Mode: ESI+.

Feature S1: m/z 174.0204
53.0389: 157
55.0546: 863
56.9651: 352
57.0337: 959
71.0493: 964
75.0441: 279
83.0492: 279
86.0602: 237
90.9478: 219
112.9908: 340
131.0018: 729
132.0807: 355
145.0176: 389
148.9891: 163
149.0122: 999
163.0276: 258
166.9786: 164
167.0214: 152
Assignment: By mass alone: 86.0602 C4H8NO+, 83.0492 C5H7O+, 75.0441 C3H7O2+, 71.0493 C4H7O+, 57.0337 C3H5O+, 55.0546 C4H7+, 53.0389 C4H5+. No formula scored well. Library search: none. RT 6.1 min.

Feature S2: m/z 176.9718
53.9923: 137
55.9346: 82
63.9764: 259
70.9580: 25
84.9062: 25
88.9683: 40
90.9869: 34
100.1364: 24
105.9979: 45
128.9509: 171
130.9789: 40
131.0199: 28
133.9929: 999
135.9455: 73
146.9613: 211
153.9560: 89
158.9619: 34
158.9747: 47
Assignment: Likely inorganic or metal-containing ion. RT 6.2 min.

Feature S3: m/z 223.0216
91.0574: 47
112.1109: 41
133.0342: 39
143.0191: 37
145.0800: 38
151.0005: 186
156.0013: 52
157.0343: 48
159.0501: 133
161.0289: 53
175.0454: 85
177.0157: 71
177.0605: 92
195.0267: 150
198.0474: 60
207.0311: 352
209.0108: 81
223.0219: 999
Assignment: Losses from the precursor: CO to 195.0267, CH2O2 to 177.0157. No formula scored well. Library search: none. RT 6.1 min.

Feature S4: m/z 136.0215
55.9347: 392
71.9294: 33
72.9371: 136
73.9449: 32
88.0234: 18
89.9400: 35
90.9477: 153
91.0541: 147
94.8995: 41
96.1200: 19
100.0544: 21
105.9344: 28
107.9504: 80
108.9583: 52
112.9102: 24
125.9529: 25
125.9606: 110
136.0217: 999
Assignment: Likely inorganic or metal-containing ion. RT 5.9 min.

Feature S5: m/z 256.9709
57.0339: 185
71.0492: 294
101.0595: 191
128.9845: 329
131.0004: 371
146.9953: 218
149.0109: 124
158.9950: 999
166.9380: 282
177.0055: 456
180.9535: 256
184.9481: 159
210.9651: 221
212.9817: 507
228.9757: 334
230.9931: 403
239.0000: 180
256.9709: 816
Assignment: Losses from the precursor: CO to 228.9757, CO2 to 212.9817, CH2O2 to 210.9651, H3PO4 to 158.9950. No formula scored well. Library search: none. RT 6.2 min.

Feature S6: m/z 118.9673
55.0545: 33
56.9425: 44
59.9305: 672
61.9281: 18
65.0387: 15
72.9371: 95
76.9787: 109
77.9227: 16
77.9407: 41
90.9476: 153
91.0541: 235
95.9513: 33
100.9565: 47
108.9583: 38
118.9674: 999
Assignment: Likely inorganic or metal-containing ion. RT 6.2 min.

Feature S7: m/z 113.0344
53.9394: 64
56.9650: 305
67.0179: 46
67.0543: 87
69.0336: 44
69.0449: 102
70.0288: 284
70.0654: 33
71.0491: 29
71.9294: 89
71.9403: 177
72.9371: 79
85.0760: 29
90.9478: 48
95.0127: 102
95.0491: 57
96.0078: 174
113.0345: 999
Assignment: Ion C4H5N2O2+, likely [M+H]+ of C4H4N2O2; structure open. RT 6.1 min.

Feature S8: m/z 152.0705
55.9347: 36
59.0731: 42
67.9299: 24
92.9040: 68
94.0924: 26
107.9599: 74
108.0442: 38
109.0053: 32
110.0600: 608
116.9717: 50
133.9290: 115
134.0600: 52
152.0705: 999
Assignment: Ion C8H10NO2+, likely [M+H]+ of C8H9NO2; structure open. This scan alone may not settle the call. RT 6.2 min.
Chance of each structure for C8H9NO2 [M+H]+: Acetaminophen, CC(=O)Nc1ccc(O)cc1: 0.47; not listed: 0.53
Peak assignments: m/z 152.0705 precursor; m/z 134.0600 C8H8NO+ (loss of H2O); m/z 110.0600 C6H8NO+ (loss of C2H2O); m/z 108.0442 C6H6NO+ (loss of C2H4O)

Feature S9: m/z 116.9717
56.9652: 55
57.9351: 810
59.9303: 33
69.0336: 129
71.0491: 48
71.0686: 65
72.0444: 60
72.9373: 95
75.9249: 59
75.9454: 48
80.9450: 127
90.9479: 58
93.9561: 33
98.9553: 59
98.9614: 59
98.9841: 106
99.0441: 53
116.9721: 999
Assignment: Likely inorganic or metal-containing ion. RT 5.9 min.

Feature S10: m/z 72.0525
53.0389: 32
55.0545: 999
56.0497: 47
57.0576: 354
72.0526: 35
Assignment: Tentative composition C4H7O+. What was isolated is the M+1 isotope of that ion. RT 6.1 min.

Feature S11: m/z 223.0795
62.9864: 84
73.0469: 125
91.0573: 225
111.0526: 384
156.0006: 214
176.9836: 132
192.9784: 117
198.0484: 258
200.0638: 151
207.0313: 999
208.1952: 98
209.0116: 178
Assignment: Likely siloxane background ion. RT 5.8 min.

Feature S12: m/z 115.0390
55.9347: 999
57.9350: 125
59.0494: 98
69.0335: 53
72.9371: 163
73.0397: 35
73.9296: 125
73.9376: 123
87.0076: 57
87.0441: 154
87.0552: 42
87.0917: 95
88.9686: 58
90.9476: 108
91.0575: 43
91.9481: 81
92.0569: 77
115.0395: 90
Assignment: Ion formula C5H7O3+; adduct and structure open. This scan alone may not settle the call. Some main peaks are unassigned, so the spectrum may be mixed. RT 5.9 min.

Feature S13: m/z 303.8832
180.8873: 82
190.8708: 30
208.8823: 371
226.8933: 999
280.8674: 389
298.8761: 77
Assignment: Likely inorganic or metal-containing ion. RT 6.2 min.

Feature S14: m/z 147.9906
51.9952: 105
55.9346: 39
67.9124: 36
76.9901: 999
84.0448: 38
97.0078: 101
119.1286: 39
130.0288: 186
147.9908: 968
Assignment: Ion C3H3ClN3O2+, likely [M+H]+ of C3H2ClN3O2; structure open. RT 5.9 min.

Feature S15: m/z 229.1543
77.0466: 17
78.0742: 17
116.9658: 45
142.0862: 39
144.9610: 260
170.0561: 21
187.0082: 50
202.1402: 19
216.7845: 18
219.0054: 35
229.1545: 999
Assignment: By mass alone: 142.0862 C7H12NO2+. No formula scored well. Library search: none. RT 5.8 min.

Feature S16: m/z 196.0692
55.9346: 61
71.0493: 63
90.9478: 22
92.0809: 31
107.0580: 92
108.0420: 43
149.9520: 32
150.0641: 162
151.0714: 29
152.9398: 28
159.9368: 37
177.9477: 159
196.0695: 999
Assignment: Tentative composition C6H11N3NaO3+. RT 6.1 min.
Peak assignments: m/z 196.0695 precursor; m/z 150.0641 C5H9N3NaO+ (loss of CH2O2); m/z 108.0420 C4H7NNaO+ (loss of C2H4N2O2); m/z 107.0580 C4H8N2Na+ (loss of C2H3NO3); m/z 71.0493 C4H7O+ (loss of C2H4N3NaO2)

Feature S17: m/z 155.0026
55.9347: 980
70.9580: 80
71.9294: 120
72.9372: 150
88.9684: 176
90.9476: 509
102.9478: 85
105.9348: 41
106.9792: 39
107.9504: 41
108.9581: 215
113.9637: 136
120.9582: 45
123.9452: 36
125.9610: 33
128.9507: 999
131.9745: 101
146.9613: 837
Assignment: Likely inorganic or metal-containing ion. RT 6.2 min.

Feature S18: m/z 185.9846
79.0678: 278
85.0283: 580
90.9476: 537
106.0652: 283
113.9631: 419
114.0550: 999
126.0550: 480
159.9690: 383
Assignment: Likely iron adduct ion: FeC5H8NO3+. This scan alone may not settle the call. RT 6.1 min.

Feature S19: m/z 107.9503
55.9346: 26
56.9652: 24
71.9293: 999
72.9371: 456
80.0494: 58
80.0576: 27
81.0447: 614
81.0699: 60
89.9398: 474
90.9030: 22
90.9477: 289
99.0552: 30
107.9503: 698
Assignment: Likely inorganic or metal-containing ion. RT 6.2 min.

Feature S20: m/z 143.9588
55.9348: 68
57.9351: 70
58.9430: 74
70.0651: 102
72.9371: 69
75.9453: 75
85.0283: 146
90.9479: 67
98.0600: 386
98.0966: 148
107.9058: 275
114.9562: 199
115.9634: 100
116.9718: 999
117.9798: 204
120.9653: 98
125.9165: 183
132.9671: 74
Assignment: Likely inorganic or metal-containing ion. RT 6.2 min.

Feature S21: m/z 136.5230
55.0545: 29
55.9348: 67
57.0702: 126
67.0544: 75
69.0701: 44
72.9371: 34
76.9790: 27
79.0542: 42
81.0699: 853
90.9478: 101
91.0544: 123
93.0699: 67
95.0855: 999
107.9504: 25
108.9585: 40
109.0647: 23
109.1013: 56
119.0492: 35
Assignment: No formula scored well. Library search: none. RT 6.1 min.

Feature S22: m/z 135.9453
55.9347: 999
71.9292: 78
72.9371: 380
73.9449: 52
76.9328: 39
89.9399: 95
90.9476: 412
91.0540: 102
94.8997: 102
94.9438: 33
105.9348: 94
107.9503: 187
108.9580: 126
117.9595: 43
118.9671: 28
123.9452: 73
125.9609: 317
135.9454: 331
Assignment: Likely inorganic or metal-containing ion. RT 6.2 min.

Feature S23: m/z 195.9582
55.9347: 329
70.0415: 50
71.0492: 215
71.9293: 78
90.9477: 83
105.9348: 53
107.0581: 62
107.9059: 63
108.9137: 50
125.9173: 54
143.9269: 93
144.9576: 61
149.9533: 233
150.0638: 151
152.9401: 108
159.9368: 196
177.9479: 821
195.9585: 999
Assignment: Likely inorganic or metal-containing ion. RT 6.2 min.

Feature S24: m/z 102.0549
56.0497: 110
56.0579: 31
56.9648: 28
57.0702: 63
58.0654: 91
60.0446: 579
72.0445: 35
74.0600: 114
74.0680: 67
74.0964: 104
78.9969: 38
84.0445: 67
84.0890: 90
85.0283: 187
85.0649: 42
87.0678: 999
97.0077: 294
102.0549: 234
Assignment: Ion formula C4H8NO2+; adduct and structure open. RT 5.8 min.

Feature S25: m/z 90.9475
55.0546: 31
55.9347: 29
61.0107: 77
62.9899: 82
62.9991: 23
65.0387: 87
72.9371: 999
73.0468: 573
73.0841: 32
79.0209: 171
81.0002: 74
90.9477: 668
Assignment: Losses from the precursor: H2O to 72.9371. No formula scored well. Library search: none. RT 6.0 min.

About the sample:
Organism or sample type: Homo sapiens
Method: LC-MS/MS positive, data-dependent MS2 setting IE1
Material: serum
Dataset: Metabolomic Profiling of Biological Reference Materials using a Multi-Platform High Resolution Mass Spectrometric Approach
